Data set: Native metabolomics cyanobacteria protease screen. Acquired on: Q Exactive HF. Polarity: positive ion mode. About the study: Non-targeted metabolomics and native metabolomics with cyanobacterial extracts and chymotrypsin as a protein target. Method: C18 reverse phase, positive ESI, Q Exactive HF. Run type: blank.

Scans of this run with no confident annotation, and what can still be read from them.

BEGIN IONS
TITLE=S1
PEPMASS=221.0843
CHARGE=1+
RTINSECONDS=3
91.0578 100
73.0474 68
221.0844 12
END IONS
Reads as metal adduct ion. (p = 0.97)

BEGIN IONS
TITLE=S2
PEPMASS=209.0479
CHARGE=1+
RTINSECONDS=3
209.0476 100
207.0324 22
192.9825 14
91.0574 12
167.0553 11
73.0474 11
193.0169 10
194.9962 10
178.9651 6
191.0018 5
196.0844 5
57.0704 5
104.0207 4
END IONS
Reads as siloxane background ion. (p = 0.95)

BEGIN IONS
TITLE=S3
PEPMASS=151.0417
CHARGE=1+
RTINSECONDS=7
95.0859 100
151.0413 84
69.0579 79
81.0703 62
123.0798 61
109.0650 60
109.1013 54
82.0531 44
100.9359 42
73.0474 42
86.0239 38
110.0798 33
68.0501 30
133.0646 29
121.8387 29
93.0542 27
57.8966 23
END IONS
Unassigned.

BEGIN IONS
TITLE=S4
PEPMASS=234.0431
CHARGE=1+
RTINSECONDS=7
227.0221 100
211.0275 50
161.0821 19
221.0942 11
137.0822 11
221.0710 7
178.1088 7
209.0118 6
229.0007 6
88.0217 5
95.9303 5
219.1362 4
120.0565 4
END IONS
Reads as calcium adduct ion (CaC10H12NO3+). (p = 0.56)

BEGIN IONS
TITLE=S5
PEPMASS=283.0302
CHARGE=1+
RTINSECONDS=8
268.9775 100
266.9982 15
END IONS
Reads as inorganic or metal-containing ion. (p = 0.80)

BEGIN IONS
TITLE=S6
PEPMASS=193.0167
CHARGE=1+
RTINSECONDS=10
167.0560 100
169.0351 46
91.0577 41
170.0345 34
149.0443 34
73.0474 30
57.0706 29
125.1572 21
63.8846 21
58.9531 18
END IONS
Reads as siloxane background ion. (p = 0.95)

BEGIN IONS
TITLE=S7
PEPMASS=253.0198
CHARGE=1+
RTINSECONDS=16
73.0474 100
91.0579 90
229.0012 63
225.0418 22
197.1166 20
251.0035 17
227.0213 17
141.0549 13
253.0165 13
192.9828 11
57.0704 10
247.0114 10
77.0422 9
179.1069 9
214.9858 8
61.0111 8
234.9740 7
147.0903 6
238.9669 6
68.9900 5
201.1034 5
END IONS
Reads as iron adduct ion (FeC7H17O4S+). (p = 0.92)

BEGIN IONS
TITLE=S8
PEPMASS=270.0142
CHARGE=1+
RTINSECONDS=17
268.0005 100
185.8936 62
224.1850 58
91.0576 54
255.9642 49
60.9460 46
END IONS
Reads as magnesium adduct ion (MgC14H7O3Na+). This scan alone may not settle the call. (p = 0.94)

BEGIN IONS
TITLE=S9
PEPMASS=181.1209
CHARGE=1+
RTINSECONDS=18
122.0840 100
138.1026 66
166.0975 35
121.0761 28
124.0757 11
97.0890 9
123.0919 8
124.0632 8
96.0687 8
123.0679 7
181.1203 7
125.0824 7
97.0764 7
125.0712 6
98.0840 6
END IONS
Small ions: 138.1026 C7H12N3+, 125.0824 C5H9N4+, 125.0712 C6H9N2O+, 123.0919 C7H11N2+, 121.0761 C7H9N2+.

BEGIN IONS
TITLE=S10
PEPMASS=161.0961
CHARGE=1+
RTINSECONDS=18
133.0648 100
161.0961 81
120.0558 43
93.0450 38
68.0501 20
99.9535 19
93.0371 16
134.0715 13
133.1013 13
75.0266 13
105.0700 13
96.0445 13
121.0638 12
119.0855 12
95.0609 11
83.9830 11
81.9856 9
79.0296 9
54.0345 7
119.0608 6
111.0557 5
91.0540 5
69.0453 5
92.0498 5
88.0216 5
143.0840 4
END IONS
The ion is C11H13O+.

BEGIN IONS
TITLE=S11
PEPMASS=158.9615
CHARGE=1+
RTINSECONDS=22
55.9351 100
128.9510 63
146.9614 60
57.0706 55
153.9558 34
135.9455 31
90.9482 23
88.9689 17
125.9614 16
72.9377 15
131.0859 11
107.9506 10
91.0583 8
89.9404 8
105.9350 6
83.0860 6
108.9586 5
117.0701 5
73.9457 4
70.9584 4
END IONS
Reads as inorganic or metal-containing ion. (p = 0.80)

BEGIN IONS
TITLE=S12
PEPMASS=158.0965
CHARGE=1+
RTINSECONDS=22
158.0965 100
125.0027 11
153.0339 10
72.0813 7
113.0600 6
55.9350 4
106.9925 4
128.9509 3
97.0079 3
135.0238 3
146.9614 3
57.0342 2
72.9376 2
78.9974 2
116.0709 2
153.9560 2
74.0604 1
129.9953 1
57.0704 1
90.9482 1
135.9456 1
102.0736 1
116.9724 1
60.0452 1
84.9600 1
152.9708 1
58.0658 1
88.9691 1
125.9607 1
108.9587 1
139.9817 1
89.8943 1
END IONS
Small ions: 58.0658 C3H8N+.

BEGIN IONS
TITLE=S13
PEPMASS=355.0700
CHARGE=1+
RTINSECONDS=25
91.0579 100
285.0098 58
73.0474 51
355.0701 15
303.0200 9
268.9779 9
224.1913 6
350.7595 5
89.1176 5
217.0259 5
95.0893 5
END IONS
Reads as siloxane background ion. (p = 0.95)

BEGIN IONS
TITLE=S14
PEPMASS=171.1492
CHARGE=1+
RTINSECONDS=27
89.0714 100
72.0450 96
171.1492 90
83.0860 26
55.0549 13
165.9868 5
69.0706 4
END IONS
C9H19N2O+; most likely C9H18N2O as [M+H]+. No structure assigned. (p = 0.89).
Peak assignments: 171.1492 C9H19N2O+ (precursor); 89.0714 C3H9N2O+; 83.0860 C6H11+; 72.0450 C3H6NO+; 69.0706 C5H9+; 55.0549 C4H7+
Candidates for C9H18N2O [M+H]+, with the chance of each: 0.28 3-Cyclohexyl-1,1-dimethylurea, CN(C)C(=O)NC1CCCCC1; 0.72 not listed

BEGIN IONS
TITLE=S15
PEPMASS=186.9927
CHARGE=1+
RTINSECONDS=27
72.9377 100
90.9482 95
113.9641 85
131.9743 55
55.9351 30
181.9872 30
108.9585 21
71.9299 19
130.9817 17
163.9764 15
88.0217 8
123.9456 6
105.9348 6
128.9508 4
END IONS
Reads as inorganic or metal-containing ion. (p = 0.80)

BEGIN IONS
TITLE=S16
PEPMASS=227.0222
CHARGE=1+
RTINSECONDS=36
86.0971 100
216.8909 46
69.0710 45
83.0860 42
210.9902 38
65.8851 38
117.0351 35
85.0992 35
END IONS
Reads as inorganic or metal-containing ion. This scan alone may not settle the call. (p = 0.78)
